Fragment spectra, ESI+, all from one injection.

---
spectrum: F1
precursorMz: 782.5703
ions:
- [146.979, 15]
- [184.072, 100]
- [207.998, 16]
- [337.273, 62, "C21H37O3+"]
- [339.290, 15, "C21H39O3+"]
- [361.272, 39, "C23H37O3+"]
- [363.283, 21]
- [364.287, 26]
- [365.297, 15]
- [389.301, 18, "C25H41O3+"]
- [390.308, 20]
- [520.380, 21]
- [599.499, 18, "C39H67O4+"]
- [721.474, 15]
-> Tentatively the lipid PC 36:4 (C44H80NO8P, [M+H]+). This scan alone may not settle the call. RT 10.8 min.

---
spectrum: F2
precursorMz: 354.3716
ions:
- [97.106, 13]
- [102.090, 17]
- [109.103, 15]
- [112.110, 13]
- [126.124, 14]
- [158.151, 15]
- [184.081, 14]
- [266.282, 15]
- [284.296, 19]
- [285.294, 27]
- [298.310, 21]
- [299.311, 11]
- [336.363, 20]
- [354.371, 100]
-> Tentative composition C23H48NO+. RT 10.7 min.

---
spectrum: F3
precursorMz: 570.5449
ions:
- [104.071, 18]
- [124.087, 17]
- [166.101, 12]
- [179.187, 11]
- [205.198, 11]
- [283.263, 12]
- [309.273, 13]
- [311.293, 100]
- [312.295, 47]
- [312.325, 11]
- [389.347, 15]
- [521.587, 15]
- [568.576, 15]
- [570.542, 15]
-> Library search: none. No confident formula. Small ions: 104.071 C4H10NO2+. RT 10.5 min.

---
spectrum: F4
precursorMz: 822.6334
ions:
- [146.981, 5]
- [168.115, 4]
- [184.072, 100]
- [185.075, 9]
- [186.082, 4]
- [522.593, 6, "C36H76N+"]
- [761.549, 7]
- [762.544, 6]
- [763.557, 9, "C45H80O7P+ loss of C3H9N"]
- [764.588, 5, "C45H83NO6P+ loss of C3H6O"]
- [818.610, 4]
- [819.600, 4]
- [820.617, 10]
- [822.640, 10, "precursor"]
-> Tentative composition C48H89NO7P+. This spectrum alone may not be enough to confirm it. RT 10.2 min.

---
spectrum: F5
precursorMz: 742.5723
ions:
- [146.981, 4]
- [164.006, 9]
- [184.073, 100]
- [337.263, 4]
- [537.522, 5, "C35H69O3+"]
- [601.511, 4]
- [603.532, 12, "C39H71O4+"]
- [604.547, 9]
- [605.550, 11, "C39H73O4+"]
- [683.495, 15, "C39H72O7P+ loss of C3H9N"]
- [684.505, 7]
- [685.514, 4]
- [740.519, 4]
- [742.570, 15, "precursor"]
-> C42H81NO7P+; most likely C42H80NO7P as [M+H]+. No structure assigned. Class: Glycerophospholipids. RT 10.3 min.

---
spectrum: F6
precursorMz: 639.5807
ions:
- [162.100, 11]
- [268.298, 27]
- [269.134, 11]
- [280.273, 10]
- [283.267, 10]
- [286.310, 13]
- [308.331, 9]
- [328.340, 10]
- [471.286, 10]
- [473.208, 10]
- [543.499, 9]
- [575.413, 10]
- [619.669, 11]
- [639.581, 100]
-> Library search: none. No confident formula. RT 10.3 min.

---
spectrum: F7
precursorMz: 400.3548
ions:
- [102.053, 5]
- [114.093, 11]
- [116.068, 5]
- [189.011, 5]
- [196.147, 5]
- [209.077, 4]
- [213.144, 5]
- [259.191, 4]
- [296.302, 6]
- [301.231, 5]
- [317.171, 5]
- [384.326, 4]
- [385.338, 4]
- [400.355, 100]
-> Tentative composition C27H46NO+. This scan alone may not settle the call. RT 10.8 min.

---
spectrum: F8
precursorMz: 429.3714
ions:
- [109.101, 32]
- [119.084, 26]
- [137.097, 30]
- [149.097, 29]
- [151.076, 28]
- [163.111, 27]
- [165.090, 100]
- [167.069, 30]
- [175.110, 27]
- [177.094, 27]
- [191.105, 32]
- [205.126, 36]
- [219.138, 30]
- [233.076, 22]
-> Tentative composition C29H49O2+. RT 10.3 min.

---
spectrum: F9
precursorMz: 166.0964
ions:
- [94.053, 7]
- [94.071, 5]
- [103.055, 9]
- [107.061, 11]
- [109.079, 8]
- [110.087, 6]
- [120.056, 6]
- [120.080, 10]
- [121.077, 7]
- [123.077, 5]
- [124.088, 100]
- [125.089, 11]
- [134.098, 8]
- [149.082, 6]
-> Composition C8H12N3O+; not identified further. This scan alone may not settle the call. RT 10.7 min.

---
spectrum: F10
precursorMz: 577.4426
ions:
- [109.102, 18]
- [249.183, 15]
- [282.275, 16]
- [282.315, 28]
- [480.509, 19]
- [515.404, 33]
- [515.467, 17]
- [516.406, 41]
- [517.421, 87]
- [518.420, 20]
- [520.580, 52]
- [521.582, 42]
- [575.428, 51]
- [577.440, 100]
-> Tentative composition C35H61O6+. This scan alone may not settle the call. Much of the strong signal is not assigned to this ion. RT 10.5 min.

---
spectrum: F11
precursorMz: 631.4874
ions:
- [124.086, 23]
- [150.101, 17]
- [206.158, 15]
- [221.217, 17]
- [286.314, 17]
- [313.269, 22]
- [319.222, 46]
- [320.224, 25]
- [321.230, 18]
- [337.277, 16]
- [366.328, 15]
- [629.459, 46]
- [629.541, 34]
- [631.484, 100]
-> Tentative composition C37H68NaO6+. This spectrum alone may not be enough to confirm it. Much of the strong signal is not assigned to this ion. RT 10.8 min.

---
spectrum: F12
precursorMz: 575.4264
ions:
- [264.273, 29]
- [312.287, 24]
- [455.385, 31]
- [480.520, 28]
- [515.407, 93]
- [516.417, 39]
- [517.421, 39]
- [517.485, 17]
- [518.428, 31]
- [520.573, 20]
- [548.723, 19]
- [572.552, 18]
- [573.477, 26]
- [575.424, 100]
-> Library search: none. No confident formula. Mass differences fit C2H4O2 to 515.407. RT 10.4 min.

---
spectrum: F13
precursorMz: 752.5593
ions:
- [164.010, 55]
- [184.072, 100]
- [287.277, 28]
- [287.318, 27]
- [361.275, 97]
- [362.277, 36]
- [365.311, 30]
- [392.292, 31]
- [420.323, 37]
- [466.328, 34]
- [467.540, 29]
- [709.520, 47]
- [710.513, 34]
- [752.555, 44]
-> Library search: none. No confident formula. Mass differences fit C3H6 to 710.513. RT 10.7 min.

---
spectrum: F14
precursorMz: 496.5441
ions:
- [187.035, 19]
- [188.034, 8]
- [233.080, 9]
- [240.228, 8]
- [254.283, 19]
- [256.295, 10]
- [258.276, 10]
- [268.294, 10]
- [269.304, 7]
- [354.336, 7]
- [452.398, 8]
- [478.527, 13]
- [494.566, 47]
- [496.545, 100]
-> Tentative composition C33H70NO+. This scan alone may not settle the call. RT 10.2 min.

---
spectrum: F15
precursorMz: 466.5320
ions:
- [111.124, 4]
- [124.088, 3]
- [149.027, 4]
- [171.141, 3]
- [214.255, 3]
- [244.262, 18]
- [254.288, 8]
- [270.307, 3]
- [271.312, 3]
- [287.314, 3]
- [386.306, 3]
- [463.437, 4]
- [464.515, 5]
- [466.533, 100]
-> Tentative composition C32H68N+. RT 10.4 min.

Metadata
Source: Homo sapiens
MS platform: maXis
Dose: pH 6.5
Treatment: culture in medium at set pH
Material: cystic fibrosis sputum
Clinical group: cystic fibrosis
Data set: WinCF pH Experiment Dec 2015
Accession: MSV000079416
